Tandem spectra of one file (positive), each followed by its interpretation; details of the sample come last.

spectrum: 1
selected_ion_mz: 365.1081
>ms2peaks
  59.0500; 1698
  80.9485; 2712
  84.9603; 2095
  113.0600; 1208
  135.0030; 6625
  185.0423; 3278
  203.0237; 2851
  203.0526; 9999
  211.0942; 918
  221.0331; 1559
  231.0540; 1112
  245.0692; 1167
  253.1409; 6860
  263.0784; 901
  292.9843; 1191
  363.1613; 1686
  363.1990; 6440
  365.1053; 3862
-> Fragments with one fitting formula: 113.0600 C6H9O2+, 59.0500 C3H7O+. RT = 12.2 min

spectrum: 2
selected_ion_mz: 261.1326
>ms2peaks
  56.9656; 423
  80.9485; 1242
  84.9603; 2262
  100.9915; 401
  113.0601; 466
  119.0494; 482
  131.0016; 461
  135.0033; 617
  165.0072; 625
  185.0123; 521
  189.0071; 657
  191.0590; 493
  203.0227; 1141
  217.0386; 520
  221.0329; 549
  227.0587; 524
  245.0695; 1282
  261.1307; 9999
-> Fragments with one fitting formula: 113.0601 C6H9O2+. RT = 12.2 min

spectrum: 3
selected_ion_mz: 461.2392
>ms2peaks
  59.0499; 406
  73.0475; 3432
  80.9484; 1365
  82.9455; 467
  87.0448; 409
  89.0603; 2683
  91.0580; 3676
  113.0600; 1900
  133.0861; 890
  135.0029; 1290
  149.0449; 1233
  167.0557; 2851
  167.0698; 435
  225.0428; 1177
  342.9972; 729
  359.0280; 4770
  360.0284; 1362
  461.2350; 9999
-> Fragments with one fitting formula: 133.0861 C6H13O3+, 113.0600 C6H9O2+, 89.0603 C4H9O2+, 87.0448 C4H7O2+, 59.0499 C3H7O+. Commonly read as 133.0861 (polyethylene glycol unit), 89.0603 (polyethylene glycol unit), though other structures fit. RT = 12.2 min

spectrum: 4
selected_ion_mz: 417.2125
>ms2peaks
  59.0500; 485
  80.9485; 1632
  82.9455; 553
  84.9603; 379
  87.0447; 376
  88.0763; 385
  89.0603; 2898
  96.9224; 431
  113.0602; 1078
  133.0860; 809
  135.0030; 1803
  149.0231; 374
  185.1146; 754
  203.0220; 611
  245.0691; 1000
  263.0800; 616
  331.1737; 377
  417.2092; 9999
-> Fragments with one fitting formula: 113.0602 C6H9O2+, 89.0603 C4H9O2+, 88.0763 C4H10NO+, 87.0447 C4H7O2+. Commonly read as 89.0603 (polyethylene glycol unit), though other structures fit. RT = 12.2 min

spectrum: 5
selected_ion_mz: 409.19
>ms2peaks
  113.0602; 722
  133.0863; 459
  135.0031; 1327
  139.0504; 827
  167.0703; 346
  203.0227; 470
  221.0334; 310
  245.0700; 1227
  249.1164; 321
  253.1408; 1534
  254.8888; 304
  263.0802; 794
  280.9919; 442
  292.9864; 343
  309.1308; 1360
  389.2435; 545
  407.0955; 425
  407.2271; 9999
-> Fragments with one fitting formula: 139.0504 C6H7N2O2+, 113.0602 C6H9O2+. RT = 12.2 min

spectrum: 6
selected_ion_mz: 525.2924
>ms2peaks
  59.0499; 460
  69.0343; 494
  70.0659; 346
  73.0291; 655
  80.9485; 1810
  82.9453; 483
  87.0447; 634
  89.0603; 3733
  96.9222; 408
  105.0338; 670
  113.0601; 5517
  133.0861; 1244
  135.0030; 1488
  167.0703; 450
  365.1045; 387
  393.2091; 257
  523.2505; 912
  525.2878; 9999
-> Fragments with one fitting formula: 113.0601 C6H9O2+, 89.0603 C4H9O2+, 87.0447 C4H7O2+, 73.0291 C3H5O2+, 70.0659 C4H8N+, 69.0343 C4H5O+, 59.0499 C3H7O+. Commonly read as 89.0603 (polyethylene glycol unit), though other structures fit. RT = 12.2 min

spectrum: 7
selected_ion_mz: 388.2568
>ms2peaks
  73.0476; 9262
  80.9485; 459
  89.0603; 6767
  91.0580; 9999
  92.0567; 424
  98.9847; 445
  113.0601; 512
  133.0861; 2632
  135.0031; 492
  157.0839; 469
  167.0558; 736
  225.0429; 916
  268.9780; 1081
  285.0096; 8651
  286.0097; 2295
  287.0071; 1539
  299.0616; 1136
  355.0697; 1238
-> Fragments with one fitting formula: 133.0861 C6H13O3+, 113.0601 C6H9O2+, 89.0603 C4H9O2+. Commonly read as 133.0861 (polyethylene glycol unit), 89.0603 (polyethylene glycol unit), though other structures fit. RT = 12.2 min

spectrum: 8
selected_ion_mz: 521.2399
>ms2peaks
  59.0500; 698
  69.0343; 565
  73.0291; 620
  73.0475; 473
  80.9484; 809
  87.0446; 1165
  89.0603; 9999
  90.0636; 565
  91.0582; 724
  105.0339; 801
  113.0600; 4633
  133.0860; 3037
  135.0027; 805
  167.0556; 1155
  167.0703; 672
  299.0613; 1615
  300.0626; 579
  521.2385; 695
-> Fragments with one fitting formula: 113.0600 C6H9O2+, 89.0603 C4H9O2+, 87.0446 C4H7O2+, 73.0291 C3H5O2+, 69.0343 C4H5O+, 59.0500 C3H7O+. Commonly read as 89.0603 (polyethylene glycol unit), though other structures fit. RT = 12.2 min

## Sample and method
Organism: Theonella swinhoei
Instrument: Q Exactive
Preparation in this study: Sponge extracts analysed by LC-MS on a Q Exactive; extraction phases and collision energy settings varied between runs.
Data set: Theonella swinhoei (white chemotype)
Repository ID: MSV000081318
